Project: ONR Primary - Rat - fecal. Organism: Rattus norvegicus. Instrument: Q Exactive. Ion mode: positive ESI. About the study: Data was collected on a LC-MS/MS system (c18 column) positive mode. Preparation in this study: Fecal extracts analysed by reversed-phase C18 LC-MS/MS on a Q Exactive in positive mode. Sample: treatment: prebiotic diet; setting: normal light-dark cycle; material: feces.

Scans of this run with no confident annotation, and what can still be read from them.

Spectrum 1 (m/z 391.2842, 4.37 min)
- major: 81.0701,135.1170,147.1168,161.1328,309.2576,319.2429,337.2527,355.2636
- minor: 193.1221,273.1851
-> C24H39O4+; most likely C24H38O4 as [M+H]+. No structure assigned. Class: Steroids and steroid derivatives.
Candidates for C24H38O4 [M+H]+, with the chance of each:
  Apocholic acid, CC(CCC(=O)O)C1CCC2=C3CCC4CC(O)CCC4(C)C3CC(O)C21C 30%
  CC(CCC(=O)O)C1CCC2C3CCC4CCCCC4(C)C3C(=O)C(O)C12C 8%
  3beta-Hydroxy-11-oxo-5beta-cholan-24-oic Acid, CC(CCC(=O)O)C1CCC2C3CCC4CC(O)CCC4(C)C3C(=O)CC12C 6%
  3a,7k-chenodeoxy-cholic-acid, CC(CCC(=O)O)C1CCC2C3C(=O)CC4CC(O)CCC4(C)C3CCC12C 4%
  none of these 52%
Assigned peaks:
  81.0701 C6H9+
  135.1170 C10H15+
  147.1168 C11H15+
  161.1328 C12H17+
  193.1221 C12H17O2+ (C12H22O2 lost)
  273.1851 C18H25O2+ (C6H14O2 lost)
  309.2576 C23H33+ (CH6O4 lost)
  319.2429 C24H31+ (H8O4 lost)
  337.2527 C24H33O+ (3 H2O lost)
  355.2636 C24H35O2+ (2 H2O lost)

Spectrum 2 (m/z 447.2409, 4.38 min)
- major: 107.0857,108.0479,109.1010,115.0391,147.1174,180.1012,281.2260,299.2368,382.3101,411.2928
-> Low-mass fragments fit 147.1174 C11H15+, 115.0391 C5H7O3+, 109.1010 C8H13+, 107.0857 C8H11+.

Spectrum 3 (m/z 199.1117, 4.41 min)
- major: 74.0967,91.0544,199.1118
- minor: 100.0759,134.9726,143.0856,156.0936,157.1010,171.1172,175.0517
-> Composition C14H15O+; not identified further. A better scan would help confirm this.

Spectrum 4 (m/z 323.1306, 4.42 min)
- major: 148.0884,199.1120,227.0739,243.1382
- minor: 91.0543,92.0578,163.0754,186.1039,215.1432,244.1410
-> Low-mass fragments fit 91.0543 C7H7+. Formula candidates: C17H23O4S+ 0.24.

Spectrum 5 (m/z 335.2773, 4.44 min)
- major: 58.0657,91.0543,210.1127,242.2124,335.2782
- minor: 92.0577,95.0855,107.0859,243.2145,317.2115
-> C21H36NO2+; most likely C21H36NO2 as [M]+. No structure assigned. The selected precursor is its M+1 isotope peak.

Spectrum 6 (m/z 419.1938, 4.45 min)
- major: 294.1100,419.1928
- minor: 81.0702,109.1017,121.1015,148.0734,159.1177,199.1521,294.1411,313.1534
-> C23H28N2NaO4+; most likely C23H28N2O4 as [M+Na]+. No structure assigned.
Assigned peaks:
  81.0702 C6H9+
  121.1015 C9H13+
  148.0734 C7H11NNaO+
  159.1177 C12H15+
  294.1100 C16H17NNaO3+ (C7H11NO lost)
  313.1534 C16H22N2NaO3+ (C7H6O lost)
  419.1928 C23H28N2NaO4+ precursor

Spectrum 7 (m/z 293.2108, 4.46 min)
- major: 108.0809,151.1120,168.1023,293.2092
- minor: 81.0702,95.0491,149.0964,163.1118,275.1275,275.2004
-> Mass differences fit H2O to 275.2004. Low-mass fragments fit 163.1118 C11H15O+, 151.1120 C10H15O+, 149.0964 C10H13O+, 95.0491 C6H7O+, 81.0702 C6H9+.

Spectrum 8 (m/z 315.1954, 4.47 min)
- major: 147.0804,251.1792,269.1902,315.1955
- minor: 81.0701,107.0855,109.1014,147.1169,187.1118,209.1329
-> C20H27O3+; most likely C20H26O3 as [M+H]+. No structure assigned. Class: Prenol lipids.
Assigned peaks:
  81.0701 C6H9+
  107.0855 C8H11+
  109.1014 C8H13+
  147.0804 C10H11O+ (C10H16O2 lost)
  147.1169 C11H15+ (C9H12O3 lost)
  187.1118 C13H15O+ (C7H12O2 lost)
  209.1329 C16H17+ (C4H10O3 lost)
  251.1792 C19H23+ (CH2O2 + H2O lost)
  269.1902 C19H25O+ (CH2O2 lost)
  315.1955 C20H27O3+ precursor

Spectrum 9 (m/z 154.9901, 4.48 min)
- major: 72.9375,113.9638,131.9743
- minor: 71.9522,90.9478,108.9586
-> Likely inorganic or metal-containing ion.

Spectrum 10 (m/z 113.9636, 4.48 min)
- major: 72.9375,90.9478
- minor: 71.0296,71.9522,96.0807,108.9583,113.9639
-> Probably not a sample metabolite as such: iron adduct ion, FeC2H4NO+.

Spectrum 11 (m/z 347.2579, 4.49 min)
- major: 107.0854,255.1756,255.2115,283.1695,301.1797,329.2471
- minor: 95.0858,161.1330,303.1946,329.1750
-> Best ion formula, uncertain: C22H35O3+.

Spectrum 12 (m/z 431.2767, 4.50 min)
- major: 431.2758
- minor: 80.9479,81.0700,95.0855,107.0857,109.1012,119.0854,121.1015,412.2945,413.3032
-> Best ion formula, uncertain: C24H40NaO5+.
Assigned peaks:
  81.0700 C6H9+
  95.0855 C7H11+
  107.0857 C8H11+
  109.1012 C8H13+
  119.0854 C9H11+
  121.1015 C9H13+
  431.2758 C24H40NaO5+ precursor

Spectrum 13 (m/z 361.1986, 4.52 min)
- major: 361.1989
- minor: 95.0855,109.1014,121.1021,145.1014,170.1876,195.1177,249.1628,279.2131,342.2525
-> Best ion formula, uncertain: C19H30NaO5+.
Candidates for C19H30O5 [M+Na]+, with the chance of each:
  CCC(=O)CC1OC2OC3(C)CCC4C(C)CCC(C1C)C24OO3 17%
  CC(C)CCC1C(=O)OC2OC3(C)CCC4C(C)CCC1C24OO3 7%
  none of these 76%
Assigned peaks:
  95.0855 C7H11+
  109.1014 C8H13+
  121.1021 C9H13+
  145.1014 C11H13+
  195.1177 C15H15+ (C4H15NaO5 lost)
  361.1989 C19H30NaO5+ precursor

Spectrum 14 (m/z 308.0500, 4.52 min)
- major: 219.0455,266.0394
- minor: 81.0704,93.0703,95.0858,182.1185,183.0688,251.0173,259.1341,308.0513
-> Mass differences fit C2H2O to 266.0394. Formula candidates: C15H15ClNO2S+ 0.69. Top candidate: [M+H]+ of C15H14ClNO2S. Assuming C15H15ClNO2S+: fragments: 266.0394 C13H13ClNOS+, 95.0858 C7H11+, 93.0703 C7H9+, 81.0704 C6H9+.

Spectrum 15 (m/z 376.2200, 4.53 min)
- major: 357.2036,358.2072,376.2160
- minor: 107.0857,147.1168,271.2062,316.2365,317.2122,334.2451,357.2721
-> Low-mass fragments fit 147.1168 C11H15+, 107.0857 C8H11+.

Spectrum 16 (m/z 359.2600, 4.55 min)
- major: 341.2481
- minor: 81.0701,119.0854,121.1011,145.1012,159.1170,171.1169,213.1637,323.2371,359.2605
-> Likely Norcholic acid, CC(CC(=O)O)C1CCC2C3C(O)CC4CC(O)CCC4(C)C3CC(O)C12C (C23H38O5, [M+H-2H2O]+).
Candidates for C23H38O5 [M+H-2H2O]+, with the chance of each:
  Norcholic acid, CC(CC(=O)O)C1CCC2C3C(O)CC4CC(O)CCC4(C)C3CC(O)C12C 77%
  Noravicholic acid, CC(CC(=O)O)C1C(O)CC2C3C(O)CC4CC(O)CCC4(C)C3CCC21C 5%
  none of these 18%
Assigned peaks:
  81.0701 C6H9+
  119.0854 C9H11+
  121.1011 C9H13+
  145.1012 C11H13+
  159.1170 C12H15+
  171.1169 C13H15+ (C10H20O3 lost)
  213.1637 C16H21+ (C7H14O3 lost)
  323.2371 C23H31O+ (2 H2O lost)
  341.2481 C23H33O2+ (H2O lost)
  359.2605 C23H35O3+ precursor

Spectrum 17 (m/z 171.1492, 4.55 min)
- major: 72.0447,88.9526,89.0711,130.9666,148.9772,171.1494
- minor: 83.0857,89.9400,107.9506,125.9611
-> Composition C9H19N2O+; not identified further.

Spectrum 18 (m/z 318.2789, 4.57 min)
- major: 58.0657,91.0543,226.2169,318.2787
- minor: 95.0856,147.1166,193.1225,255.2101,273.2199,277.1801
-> C21H36NO+; most likely C21H36NO as [M]+. No structure assigned. A better scan would help confirm this.
Candidates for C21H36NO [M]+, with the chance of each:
  CC(=O)CCCCCCCCCC[N+](C)(C)Cc1ccccc1 (in silico) 21%
  none of these 79%
Assigned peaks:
  58.0657 C3H8N+
  91.0543 C7H7+
  95.0856 C7H11+
  147.1166 C11H15+ (C10H21NO lost)
  226.2169 C14H28NO+ (C7H8 lost)
  255.2101 C19H27+ (C2H9NO lost)
  318.2787 C21H36NO+ precursor

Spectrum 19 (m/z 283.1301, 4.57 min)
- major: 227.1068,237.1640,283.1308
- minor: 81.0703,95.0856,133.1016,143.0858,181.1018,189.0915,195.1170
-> Best ion formula, uncertain: C16H20NaO3+.
Assigned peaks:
  81.0703 C6H9+
  95.0856 C7H11+ (C9H9NaO3 lost)
  133.1016 C10H13+ (C6H7NaO3 lost)
  143.0858 C11H11+ (C5H9NaO3 lost)
  181.1018 C14H13+ (C2H7NaO3 lost)
  189.0915 C12H13O2+ (C4H7NaO lost)
  195.1170 C15H15+ (CH5NaO3 lost)
  227.1068 C15H15O2+ (CH5NaO lost)
  283.1308 C16H20NaO3+ precursor

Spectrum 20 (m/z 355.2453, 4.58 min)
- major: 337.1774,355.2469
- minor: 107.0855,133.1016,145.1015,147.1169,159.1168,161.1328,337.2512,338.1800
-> Low-mass fragments fit 161.1328 C12H17+, 159.1168 C12H15+, 147.1169 C11H15+, 145.1015 C11H13+, 133.1016 C10H13+, 107.0855 C8H11+.

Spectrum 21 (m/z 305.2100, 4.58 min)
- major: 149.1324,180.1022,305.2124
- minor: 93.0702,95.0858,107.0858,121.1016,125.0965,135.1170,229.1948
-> Composition C19H29O3+; not identified further.
Assigned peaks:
  93.0702 C7H9+
  95.0858 C7H11+
  107.0858 C8H11+ (C11H18O3 lost)
  121.1016 C9H13+ (C10H16O3 lost)
  125.0965 C8H13O+ (C11H16O2 lost)
  135.1170 C10H15+ (C9H14O3 lost)
  149.1324 C11H17+ (C8H12O3 lost)
  229.1948 C17H25+ (C2H4O3 lost)
  305.2124 C19H29O3+ precursor

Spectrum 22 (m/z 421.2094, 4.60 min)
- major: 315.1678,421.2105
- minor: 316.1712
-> C23H30N2NaO4+; most likely C23H30N2O4 as [M+Na]+. No structure assigned.
Assigned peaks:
  315.1678 C16H24N2NaO3+ (C7H6O lost)
  421.2105 C23H30N2NaO4+ precursor

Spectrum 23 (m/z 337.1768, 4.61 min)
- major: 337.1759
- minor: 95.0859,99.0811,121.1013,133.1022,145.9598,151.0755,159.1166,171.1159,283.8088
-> Best ion formula, uncertain: C20H26NaO3+.
Assigned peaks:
  95.0859 C7H11+
  99.0811 C6H11O+
  121.1013 C9H13+
  133.1022 C10H13+
  151.0755 C9H11O2+ (C11H15NaO lost)
  159.1166 C12H15+ (C8H11NaO3 lost)
  337.1759 C20H26NaO3+ precursor

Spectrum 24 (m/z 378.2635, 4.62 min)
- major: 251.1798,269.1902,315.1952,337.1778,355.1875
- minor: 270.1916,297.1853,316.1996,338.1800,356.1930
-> C22H36NO4+; most likely C22H32O4 as [M+NH4]+. No structure assigned.

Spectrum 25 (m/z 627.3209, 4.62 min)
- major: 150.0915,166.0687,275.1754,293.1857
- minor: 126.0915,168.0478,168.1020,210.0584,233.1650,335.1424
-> Best ion formula, uncertain: C33H47N4O6S+.
Assigned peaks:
  126.0915 C7H12NO+
  150.0915 C9H12NO+
  166.0687 C9H12NS+
  168.0478 C8H10NOS+
  168.1020 C9H14NO2+
  210.0584 C10H12NO2S+
  233.1650 C14H21N2O+
  275.1754 C16H23N2O2+
  293.1857 C16H25N2O3+

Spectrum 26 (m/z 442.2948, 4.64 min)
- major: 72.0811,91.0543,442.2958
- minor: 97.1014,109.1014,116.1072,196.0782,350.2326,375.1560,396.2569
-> Best ion formula, uncertain: C27H40NO4+.
Candidates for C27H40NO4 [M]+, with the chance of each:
  CC(C)(CC(C)(C)c1ccc(OCCOCC[N+](C)(C)Cc2ccccc2)cc1)C(=O)O (in silico) 12%
  none of these 88%
Assigned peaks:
  72.0811 C4H10N+
  91.0543 C7H7+
  97.1014 C7H13+
  116.1072 C6H14NO+
  350.2326 C20H32NO4+ (C7H8 lost)
  442.2958 C27H40NO4+ precursor

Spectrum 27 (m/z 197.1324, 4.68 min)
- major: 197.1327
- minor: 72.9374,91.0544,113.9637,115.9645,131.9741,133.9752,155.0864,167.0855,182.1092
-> Best ion formula, uncertain: C15H17+. A better scan would help confirm this.

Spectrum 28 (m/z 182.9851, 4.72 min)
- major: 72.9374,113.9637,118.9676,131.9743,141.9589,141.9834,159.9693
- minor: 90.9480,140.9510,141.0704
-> Likely inorganic or metal-containing ion.

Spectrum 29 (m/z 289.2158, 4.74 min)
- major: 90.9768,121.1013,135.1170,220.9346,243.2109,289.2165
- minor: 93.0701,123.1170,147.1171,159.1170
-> Composition C19H29O2+; not identified further.
Assigned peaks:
  93.0701 C7H9+ (C12H20O2 lost)
  121.1013 C9H13+ (C10H16O2 lost)
  123.1170 C9H15+ (C10H14O2 lost)
  135.1170 C10H15+ (C9H14O2 lost)
  147.1171 C11H15+ (C8H14O2 lost)
  159.1170 C12H15+ (C7H14O2 lost)
  243.2109 C18H27+ (CH2O2 lost)
  289.2165 C19H29O2+ precursor

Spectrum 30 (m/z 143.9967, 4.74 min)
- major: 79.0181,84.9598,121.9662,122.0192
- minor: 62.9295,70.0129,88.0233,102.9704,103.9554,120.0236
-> Likely inorganic or metal-containing ion. A better scan would help confirm this.
